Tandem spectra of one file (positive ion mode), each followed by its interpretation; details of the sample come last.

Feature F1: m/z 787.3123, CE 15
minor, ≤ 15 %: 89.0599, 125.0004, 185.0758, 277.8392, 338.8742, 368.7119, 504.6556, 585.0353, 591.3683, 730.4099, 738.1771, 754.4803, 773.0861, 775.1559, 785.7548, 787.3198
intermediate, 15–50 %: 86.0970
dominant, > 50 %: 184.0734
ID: Unassigned. The spectrum may be mixed. It comes off at 642 s.

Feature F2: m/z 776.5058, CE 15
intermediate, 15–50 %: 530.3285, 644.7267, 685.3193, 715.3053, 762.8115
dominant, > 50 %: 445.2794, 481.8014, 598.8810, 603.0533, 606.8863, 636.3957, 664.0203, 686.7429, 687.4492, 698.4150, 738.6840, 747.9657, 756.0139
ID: Tentative composition C44H73NO8P+. What was isolated is the M+2 isotope of that ion. The spectrum may be mixed. It comes off at 683 s.

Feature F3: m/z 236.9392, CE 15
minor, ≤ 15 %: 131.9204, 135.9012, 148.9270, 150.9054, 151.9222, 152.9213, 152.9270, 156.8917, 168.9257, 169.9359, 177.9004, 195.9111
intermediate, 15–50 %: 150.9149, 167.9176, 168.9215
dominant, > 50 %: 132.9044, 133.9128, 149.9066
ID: Reads as inorganic or metal-containing ion. Estimated probability 0.80. It comes off at 900 s.

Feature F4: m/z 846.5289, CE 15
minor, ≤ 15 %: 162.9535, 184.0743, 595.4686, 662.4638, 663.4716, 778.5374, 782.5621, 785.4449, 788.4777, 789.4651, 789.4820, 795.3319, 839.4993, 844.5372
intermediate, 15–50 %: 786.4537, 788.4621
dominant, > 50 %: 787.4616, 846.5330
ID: Neutral losses: C3H9N to 787.4616. The spectrum may be mixed. It comes off at 802 s.

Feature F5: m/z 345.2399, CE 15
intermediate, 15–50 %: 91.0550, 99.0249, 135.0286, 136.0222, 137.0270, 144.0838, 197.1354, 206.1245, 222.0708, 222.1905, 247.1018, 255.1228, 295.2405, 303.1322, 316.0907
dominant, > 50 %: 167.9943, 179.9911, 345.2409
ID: Unknown. It comes off at 570 s.

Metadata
Mass spectrometer: Waters SYNAPT G2-S
